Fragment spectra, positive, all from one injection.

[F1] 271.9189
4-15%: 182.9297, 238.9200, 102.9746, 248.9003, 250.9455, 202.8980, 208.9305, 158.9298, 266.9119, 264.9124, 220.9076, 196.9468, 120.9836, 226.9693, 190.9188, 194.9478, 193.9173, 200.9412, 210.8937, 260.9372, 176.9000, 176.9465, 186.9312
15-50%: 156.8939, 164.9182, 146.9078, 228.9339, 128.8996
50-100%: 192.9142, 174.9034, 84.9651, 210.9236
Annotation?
Likely inorganic or metal-containing ion. Retention time: 12.5 min.

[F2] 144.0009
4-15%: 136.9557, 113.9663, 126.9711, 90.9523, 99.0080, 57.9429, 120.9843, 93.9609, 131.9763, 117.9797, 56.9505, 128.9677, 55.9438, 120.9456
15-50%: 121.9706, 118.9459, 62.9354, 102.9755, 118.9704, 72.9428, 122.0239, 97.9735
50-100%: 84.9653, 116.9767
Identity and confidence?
Likely inorganic or metal-containing ion. Retention time: 12.4 min.

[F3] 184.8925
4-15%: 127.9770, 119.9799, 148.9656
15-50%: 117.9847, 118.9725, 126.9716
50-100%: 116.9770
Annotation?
Likely inorganic or metal-containing ion. Retention time: 12.3 min.

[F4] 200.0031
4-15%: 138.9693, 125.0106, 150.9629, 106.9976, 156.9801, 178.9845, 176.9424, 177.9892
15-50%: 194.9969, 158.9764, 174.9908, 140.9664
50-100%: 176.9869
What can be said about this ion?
Likely inorganic or metal-containing ion. Retention time: 12.5 min.

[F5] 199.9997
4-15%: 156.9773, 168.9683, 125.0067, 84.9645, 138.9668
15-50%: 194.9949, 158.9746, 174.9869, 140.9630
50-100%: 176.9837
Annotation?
Likely inorganic or metal-containing ion. Retention time: 12.5 min.

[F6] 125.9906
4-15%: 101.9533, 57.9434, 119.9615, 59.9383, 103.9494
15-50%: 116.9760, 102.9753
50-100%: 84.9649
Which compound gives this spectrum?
Likely inorganic or metal-containing ion. Retention time: 12.4 min.

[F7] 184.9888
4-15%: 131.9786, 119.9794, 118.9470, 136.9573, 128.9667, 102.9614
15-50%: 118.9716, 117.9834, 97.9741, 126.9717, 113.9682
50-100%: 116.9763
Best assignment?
Likely inorganic or metal-containing ion. Retention time: 12.4 min.

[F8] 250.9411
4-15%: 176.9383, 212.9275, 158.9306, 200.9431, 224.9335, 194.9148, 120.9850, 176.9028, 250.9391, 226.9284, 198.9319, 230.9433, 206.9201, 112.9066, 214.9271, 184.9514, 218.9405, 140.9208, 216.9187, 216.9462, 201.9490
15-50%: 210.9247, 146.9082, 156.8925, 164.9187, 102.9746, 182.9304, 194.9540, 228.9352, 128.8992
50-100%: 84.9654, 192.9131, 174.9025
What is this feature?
Likely inorganic or metal-containing ion. Retention time: 12.4 min.

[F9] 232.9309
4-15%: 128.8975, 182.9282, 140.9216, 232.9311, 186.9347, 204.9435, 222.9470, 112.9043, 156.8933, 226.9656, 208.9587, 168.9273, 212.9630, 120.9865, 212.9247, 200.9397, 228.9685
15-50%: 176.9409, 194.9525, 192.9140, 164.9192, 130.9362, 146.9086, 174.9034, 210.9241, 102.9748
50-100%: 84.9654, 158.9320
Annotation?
Likely inorganic or metal-containing ion. Retention time: 12.4 min.

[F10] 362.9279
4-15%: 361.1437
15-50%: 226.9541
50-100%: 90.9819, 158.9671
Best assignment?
Likely inorganic or metal-containing ion. Retention time: 11.9 min.

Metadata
Acquired on: impact
Method: LC-MS C18 positive ESI, maXis Impact
Run type: blank
Keywords: Chagas, fecal, Trypanosoma cruzi
Accession: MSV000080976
